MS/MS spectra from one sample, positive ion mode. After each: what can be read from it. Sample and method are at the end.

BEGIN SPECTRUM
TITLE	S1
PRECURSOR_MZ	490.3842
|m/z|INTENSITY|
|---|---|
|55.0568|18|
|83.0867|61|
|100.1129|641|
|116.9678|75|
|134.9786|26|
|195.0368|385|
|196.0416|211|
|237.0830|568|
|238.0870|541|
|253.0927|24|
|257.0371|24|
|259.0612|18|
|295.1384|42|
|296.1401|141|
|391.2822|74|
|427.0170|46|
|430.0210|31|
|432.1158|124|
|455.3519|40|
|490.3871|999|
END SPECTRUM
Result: Low-mass fragments fit 100.1129 C6H14N+, 83.0867 C6H11+. Elutes at 14.8 min.

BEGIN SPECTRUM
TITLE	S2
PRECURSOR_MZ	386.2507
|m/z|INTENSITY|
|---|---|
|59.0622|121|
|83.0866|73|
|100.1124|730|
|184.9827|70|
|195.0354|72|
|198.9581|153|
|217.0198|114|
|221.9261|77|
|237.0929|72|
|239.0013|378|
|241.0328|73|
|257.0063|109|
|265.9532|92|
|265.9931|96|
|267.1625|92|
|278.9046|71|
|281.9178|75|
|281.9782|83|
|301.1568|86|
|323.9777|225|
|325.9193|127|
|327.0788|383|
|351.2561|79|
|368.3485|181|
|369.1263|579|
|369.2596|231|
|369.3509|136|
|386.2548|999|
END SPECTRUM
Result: Low-mass fragments fit 100.1124 C6H14N+, 83.0866 C6H11+. Elutes at 15.9 min.

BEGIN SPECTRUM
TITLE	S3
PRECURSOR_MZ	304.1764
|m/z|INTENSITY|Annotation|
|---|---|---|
|69.0352|69||
|113.0603|999|C6H9O2+ (C8H17NO4 lost)|
|183.9530|49||
|262.9833|42||
|287.1495|140|C14H23O6+ (NH3 lost)|
|304.1769|172|precursor|
END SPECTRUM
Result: [M+NH4]+ of C14H22O6; a weak lead is C=C(C)C(=O)OCCOCCOCCOC(=O)C(=C)C or something close to it. Likely class: Carboxylic acids and derivatives. Elutes at 17.1 min.
Chance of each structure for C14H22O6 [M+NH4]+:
  C=C(C)C(=O)OCCOCCOCCOC(=O)C(=C)C 47%
  something else 53%

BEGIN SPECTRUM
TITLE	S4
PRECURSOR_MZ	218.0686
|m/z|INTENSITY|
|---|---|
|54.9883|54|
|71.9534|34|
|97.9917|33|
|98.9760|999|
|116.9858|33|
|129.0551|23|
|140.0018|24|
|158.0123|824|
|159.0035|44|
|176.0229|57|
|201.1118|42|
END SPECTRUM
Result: Probably not a sample metabolite as such: calcium adduct ion, CaC5H17NO4Na+. Elutes at 17.2 min.

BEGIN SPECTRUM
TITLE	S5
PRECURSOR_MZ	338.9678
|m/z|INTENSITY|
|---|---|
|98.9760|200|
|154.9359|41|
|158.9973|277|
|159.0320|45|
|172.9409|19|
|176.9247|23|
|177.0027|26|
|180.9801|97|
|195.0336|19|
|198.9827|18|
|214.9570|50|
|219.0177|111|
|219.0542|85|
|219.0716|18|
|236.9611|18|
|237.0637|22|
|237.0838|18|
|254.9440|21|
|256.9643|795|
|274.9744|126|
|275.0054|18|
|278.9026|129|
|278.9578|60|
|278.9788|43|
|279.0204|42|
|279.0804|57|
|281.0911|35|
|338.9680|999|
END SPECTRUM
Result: Reads as inorganic or metal-containing ion. Elutes at 17.7 min.

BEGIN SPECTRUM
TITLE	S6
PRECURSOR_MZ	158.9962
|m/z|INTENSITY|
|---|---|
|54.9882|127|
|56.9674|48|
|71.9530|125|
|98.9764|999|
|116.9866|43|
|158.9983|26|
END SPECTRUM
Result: Reads as inorganic or metal-containing ion. Elutes at 17.8 min.

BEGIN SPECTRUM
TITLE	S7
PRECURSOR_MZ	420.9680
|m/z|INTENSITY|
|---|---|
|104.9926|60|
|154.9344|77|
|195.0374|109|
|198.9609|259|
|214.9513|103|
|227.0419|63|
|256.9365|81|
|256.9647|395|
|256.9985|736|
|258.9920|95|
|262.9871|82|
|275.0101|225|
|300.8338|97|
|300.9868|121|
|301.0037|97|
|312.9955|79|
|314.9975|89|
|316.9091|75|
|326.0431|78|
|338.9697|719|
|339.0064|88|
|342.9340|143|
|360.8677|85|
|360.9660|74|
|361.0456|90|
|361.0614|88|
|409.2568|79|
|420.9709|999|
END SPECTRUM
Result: Reads as inorganic or metal-containing ion. Elutes at 17.8 min.

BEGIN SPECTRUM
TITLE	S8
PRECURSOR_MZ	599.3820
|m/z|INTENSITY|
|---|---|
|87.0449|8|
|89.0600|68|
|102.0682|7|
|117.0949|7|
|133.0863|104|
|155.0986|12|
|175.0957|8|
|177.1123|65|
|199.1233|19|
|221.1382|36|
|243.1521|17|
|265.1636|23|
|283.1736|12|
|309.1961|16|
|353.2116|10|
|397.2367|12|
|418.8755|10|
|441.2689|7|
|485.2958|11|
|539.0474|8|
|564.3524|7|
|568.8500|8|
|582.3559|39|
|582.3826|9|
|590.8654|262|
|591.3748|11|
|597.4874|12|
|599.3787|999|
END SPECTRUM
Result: Neutral losses: NH3 to 582.3559. Low-mass fragments fit 89.0600 C4H9O2+. Commonly read as 89.0600 (polyethylene glycol unit), though other structures fit. Elutes at 18.0 min.

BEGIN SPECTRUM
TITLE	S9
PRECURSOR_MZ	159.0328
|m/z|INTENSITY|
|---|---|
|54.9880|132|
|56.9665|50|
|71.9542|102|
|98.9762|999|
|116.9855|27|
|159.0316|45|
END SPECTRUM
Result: Reads as inorganic or metal-containing ion. Elutes at 18.1 min.

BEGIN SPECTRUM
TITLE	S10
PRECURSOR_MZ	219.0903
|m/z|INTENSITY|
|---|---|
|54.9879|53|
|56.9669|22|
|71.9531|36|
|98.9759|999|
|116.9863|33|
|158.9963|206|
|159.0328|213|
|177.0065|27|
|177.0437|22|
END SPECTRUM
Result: Reads as metal adduct ion. Elutes at 18.1 min.

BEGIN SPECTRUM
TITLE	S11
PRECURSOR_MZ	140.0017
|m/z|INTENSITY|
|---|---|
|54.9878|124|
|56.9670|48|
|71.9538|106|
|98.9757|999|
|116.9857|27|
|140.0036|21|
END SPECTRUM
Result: Reads as inorganic or metal-containing ion. Elutes at 18.2 min.

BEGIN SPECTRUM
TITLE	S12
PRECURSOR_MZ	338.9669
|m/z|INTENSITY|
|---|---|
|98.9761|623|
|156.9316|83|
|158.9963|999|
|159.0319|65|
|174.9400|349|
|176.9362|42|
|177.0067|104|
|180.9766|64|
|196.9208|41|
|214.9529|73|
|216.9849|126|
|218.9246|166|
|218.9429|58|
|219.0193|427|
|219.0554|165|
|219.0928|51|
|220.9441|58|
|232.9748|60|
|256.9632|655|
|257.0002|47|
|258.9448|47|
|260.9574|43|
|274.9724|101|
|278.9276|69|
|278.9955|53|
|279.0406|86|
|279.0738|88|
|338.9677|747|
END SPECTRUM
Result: Reads as inorganic or metal-containing ion. Elutes at 18.2 min.

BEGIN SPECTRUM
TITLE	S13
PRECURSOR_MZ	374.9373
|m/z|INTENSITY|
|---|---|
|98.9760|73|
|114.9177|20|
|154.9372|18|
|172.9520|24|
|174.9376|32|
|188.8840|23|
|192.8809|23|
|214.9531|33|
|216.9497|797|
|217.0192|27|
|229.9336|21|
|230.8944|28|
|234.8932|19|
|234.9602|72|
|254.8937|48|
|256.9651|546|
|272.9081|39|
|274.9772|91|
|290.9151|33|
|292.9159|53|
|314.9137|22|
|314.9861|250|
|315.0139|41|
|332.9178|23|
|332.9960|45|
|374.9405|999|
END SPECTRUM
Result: Reads as inorganic or metal-containing ion. Elutes at 18.2 min.

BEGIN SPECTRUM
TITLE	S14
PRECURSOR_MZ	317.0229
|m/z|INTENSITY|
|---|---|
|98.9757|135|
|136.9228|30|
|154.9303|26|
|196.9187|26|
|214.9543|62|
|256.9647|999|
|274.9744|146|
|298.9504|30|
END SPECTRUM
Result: Reads as inorganic or metal-containing ion. Elutes at 18.3 min.

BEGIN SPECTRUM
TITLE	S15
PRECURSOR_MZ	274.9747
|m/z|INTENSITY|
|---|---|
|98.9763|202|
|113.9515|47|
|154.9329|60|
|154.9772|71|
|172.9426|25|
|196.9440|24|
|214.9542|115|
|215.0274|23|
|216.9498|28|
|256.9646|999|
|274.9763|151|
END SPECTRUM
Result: Reads as inorganic or metal-containing ion. Elutes at 18.3 min.

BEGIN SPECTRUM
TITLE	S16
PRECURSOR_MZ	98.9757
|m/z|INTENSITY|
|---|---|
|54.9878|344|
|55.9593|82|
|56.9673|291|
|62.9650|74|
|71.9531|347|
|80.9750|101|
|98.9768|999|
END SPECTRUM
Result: Reads as inorganic or metal-containing ion. Elutes at 18.4 min.

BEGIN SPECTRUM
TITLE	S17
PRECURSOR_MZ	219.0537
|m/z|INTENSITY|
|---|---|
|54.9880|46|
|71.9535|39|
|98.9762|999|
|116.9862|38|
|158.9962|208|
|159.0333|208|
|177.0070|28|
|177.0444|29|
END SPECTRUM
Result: Reads as metal adduct ion. Elutes at 18.4 min.

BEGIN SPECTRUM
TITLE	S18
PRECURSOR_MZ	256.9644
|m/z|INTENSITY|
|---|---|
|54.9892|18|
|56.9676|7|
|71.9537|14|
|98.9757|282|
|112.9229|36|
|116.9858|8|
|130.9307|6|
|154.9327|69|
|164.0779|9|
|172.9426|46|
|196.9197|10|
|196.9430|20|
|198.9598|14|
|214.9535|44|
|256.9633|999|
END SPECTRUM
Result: Reads as inorganic or metal-containing ion. Elutes at 18.5 min.

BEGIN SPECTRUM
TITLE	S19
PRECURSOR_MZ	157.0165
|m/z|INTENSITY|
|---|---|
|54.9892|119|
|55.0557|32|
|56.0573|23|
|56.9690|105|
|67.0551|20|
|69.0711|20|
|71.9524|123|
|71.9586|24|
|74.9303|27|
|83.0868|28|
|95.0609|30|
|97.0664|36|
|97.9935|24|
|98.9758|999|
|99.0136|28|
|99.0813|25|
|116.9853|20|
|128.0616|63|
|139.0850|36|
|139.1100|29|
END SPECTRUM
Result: Reads as inorganic or metal-containing ion. Elutes at 18.5 min.

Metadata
Sample origin: Homo sapiens
This injection: strain: Huh-7; method: positive mode QTOF; material: cultured liver cells
Data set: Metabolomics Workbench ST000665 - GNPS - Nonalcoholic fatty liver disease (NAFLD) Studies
